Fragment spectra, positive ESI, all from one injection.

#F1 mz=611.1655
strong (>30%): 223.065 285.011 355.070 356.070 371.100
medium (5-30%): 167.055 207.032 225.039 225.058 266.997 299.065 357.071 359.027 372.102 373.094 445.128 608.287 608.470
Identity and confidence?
Reads as siloxane background ion. This scan alone may not settle the call. tR 668 s.

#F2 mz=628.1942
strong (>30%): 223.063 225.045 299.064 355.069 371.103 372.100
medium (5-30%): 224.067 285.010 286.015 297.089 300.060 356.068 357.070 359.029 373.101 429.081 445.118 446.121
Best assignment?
Reads as siloxane background ion. tR 668 s.

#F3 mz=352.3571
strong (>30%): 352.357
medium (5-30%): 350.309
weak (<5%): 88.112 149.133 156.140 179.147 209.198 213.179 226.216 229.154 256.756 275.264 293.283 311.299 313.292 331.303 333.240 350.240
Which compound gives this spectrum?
Neutral losses: C3H9N to 293.283. Small ions: 88.112 C5H14N+. Formula: undetermined. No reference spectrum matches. tR 670 s.

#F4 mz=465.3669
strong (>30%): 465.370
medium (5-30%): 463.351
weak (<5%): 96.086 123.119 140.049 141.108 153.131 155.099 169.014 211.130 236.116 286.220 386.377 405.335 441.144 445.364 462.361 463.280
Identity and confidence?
Formula: undetermined. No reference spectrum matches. tR 676 s.

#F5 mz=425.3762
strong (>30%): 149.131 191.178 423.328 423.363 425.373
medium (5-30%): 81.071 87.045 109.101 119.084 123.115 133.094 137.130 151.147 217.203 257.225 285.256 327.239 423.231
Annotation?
Small ions: 109.101 C8H13+. Formula: undetermined. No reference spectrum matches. tR 676 s.

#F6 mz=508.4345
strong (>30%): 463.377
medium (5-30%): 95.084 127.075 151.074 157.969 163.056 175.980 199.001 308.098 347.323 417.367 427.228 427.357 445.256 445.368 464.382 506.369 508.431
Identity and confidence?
Neutral losses: C2H7N to 463.377. Tentative formulas, best first: C31H58NO4+, score 0.46. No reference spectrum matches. tR 700 s.

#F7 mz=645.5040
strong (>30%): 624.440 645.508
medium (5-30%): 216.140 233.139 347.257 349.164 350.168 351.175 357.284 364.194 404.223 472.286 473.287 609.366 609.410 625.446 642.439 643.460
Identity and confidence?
Best ion formula, uncertain: C38H70NaO6+. This scan alone may not settle the call. tR 704 s.

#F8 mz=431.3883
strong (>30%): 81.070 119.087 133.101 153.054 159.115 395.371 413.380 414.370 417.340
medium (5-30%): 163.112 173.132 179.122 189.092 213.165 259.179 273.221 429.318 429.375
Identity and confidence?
Small ions: 173.132 C13H17+, 163.112 C11H15O+, 133.101 C10H13+, 81.070 C6H9+. Formula: undetermined. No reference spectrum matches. tR 709 s.

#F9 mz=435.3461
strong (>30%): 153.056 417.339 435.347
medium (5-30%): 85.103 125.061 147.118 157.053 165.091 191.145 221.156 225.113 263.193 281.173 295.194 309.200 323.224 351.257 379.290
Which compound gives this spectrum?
Best ion formula, uncertain: C27H47O4+. tR 710 s.

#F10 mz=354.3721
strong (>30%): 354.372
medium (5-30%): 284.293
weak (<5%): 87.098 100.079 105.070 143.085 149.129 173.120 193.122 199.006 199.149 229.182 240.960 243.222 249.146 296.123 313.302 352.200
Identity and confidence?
The ion is C23H48NO+. This scan alone may not settle the call. tR 712 s.

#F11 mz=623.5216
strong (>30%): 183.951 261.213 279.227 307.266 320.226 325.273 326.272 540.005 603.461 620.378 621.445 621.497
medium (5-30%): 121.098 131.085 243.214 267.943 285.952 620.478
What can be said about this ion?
Best ion formula, uncertain: C38H71O6+. This scan alone may not settle the call. tR 712 s.

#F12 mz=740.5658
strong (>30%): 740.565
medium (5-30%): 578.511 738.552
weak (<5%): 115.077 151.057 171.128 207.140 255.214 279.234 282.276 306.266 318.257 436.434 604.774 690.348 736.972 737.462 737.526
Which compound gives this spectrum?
Best ion formula, uncertain: C40H79NNaO9+. This scan alone may not settle the call. tR 713 s.

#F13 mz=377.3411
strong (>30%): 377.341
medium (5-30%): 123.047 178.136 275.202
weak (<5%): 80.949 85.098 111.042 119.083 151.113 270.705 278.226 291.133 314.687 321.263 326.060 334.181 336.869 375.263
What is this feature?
Best ion formula, uncertain: C25H45O2+. This scan alone may not settle the call. tR 715 s.

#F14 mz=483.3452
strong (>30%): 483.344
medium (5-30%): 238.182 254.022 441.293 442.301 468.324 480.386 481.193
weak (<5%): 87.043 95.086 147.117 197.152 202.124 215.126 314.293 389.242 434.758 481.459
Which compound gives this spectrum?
Small ions: 147.117 C11H15+, 95.086 C7H11+, 87.043 C4H7O2+. Formula: undetermined. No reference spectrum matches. tR 717 s.

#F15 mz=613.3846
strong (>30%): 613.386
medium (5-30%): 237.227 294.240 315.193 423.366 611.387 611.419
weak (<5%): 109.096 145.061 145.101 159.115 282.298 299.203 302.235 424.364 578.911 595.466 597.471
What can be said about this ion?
Small ions: 145.101 C11H13+. Formula: undetermined. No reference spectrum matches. tR 719 s.

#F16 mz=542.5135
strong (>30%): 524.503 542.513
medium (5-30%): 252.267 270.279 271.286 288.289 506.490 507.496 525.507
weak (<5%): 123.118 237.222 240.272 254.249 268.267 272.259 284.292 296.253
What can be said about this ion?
Probably Cer 33:0;O3, C33H67NO4, as [M+H]+. This scan alone may not settle the call. tR 751 s.
Fragment ions: 542.513 = precursor; 524.503 = C33H66NO3+ loss of H2O; 288.289 = C17H38NO2+; 272.259 = C16H34NO2+; 270.279 = C17H36NO+; 252.267 = C17H34N+

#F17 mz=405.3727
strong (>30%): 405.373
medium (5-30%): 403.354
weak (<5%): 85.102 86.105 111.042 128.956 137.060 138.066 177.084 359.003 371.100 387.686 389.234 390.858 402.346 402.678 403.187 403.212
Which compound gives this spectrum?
Best ion formula, uncertain: C27H49O2+. This scan alone may not settle the call. tR 758 s.

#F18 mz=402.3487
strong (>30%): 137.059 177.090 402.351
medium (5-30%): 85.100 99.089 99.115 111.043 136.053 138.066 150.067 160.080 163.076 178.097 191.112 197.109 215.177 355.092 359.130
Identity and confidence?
Small ions: 138.066 C6H8N3O+. Formula: undetermined. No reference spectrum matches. tR 761 s.

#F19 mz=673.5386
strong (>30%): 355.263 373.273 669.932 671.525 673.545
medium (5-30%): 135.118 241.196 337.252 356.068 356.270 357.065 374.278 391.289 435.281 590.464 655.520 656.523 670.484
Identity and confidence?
Tentatively CCCCCCCCC=CCCCCCCCC(=O)OC1CCC2(C)C(C1)CC(O)C1C2CC(O)C2(C)C(C(C)CCC(=O)O)CCC12 or a related isomer (C42H72O6, [M+H]+). tR 776 s.

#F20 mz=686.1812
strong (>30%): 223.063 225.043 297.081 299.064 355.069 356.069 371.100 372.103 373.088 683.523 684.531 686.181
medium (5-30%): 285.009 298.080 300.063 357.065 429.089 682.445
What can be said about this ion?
Reads as siloxane background ion. tR 781 s.

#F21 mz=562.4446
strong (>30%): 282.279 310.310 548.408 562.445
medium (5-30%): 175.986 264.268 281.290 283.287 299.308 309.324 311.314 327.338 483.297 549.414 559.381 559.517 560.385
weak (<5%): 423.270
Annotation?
Likely formula C32H61NO5 ([M+Na]+, ion C32H61NNaO5+). This ion alone may not settle the call. tR 785 s.
Fragment ions: 562.445 = precursor; 310.310 = C20H40NO+; 282.279 = C18H36NO+; 264.268 = C18H34N+

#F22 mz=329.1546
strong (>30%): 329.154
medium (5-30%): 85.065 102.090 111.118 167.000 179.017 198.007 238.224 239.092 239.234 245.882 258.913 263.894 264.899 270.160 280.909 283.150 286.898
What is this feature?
Neutral losses: CH2O2 to 283.150. Small ions: 85.065 C5H9O+. Formula: undetermined. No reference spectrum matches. tR 803 s.

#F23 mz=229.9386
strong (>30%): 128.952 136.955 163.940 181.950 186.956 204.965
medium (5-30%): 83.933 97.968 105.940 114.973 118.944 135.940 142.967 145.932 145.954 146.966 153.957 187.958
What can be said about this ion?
Reads as inorganic or metal-containing ion. tR 899 s.

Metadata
Acquired on: maXis
Study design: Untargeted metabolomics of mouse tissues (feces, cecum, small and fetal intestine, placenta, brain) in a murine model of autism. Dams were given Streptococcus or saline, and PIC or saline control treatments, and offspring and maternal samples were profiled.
Run type: pooled QC
Dataset: CalTech murine model autism study
Tags: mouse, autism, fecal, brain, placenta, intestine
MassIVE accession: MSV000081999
